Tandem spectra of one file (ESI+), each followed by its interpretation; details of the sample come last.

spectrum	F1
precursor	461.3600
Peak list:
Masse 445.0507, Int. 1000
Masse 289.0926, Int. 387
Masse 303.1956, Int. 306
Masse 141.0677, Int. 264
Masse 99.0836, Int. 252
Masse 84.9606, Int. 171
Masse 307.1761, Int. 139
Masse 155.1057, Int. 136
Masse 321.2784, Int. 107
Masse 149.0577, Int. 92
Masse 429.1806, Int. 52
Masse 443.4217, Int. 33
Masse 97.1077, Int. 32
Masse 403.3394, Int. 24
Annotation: Ion formula probably C29H49O4+. A better scan would help confirm this. Some main peaks are unassigned, so the spectrum may be mixed. RT = 980 s

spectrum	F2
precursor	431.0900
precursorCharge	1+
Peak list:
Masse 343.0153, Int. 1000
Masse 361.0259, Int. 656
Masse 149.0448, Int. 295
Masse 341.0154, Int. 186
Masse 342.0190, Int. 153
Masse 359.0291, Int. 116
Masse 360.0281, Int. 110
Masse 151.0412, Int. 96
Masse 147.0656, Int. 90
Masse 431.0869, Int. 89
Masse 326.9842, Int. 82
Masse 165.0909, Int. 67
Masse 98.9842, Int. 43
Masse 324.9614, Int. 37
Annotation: Reads as inorganic or metal-containing ion. A better scan would help confirm this. (p = 0.76). RT = 983 s

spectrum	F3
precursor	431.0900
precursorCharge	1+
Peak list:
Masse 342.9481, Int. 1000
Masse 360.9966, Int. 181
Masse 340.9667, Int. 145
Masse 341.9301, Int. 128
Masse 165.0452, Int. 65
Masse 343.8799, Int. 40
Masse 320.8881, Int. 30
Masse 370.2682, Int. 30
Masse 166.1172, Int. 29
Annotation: Reads as inorganic or metal-containing ion. A better scan would help confirm this. (p = 0.78). RT = 983 s

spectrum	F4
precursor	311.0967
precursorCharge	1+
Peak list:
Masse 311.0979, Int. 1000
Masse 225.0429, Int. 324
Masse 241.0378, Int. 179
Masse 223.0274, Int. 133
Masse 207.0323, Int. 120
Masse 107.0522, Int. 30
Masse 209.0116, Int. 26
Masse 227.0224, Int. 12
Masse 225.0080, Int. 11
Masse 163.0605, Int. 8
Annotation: Reads as siloxane background ion. (p = 0.95). RT = 991 s

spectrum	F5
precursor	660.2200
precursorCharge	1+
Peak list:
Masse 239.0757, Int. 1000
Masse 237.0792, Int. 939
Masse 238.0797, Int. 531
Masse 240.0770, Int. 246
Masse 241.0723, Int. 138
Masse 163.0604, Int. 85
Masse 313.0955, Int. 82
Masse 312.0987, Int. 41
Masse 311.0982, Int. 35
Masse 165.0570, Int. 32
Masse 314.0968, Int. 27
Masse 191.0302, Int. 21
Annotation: Ranked ion formulas (unconfirmed): C31H38N3O11S+, score 0.09. RT = 997 s

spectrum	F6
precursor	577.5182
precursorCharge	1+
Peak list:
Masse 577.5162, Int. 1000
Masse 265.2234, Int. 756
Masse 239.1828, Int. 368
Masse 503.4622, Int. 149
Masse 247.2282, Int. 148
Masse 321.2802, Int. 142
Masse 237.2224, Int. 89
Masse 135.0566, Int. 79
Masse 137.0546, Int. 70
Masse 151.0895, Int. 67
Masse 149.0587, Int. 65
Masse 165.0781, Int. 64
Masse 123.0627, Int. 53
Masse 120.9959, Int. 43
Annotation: The ion is C37H69O4+. A better scan would help confirm this. RT = 1001 s

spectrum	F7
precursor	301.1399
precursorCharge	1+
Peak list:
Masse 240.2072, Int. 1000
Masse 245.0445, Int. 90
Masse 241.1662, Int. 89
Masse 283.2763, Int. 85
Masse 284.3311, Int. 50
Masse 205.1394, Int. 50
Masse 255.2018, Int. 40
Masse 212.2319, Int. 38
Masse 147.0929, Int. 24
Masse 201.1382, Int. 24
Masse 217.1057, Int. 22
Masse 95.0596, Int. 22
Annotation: Ion formula probably C16H22NaO4+. This ion alone may not settle the call. RT = 1015 s

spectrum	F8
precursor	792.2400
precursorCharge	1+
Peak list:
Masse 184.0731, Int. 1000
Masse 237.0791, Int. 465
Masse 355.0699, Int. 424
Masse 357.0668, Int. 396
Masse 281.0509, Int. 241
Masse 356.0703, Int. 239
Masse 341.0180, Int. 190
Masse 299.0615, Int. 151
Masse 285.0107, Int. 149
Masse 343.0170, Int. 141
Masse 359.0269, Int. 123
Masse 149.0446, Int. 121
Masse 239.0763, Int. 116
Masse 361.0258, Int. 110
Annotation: Fragments with one fitting formula: 149.0446 C5H9O5+. RT = 1022 s

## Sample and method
Acquired on: LTQ Velos ETD
Run type: pooled QC
Method: LC-MS/MS lipidomics, positive mode
Dataset: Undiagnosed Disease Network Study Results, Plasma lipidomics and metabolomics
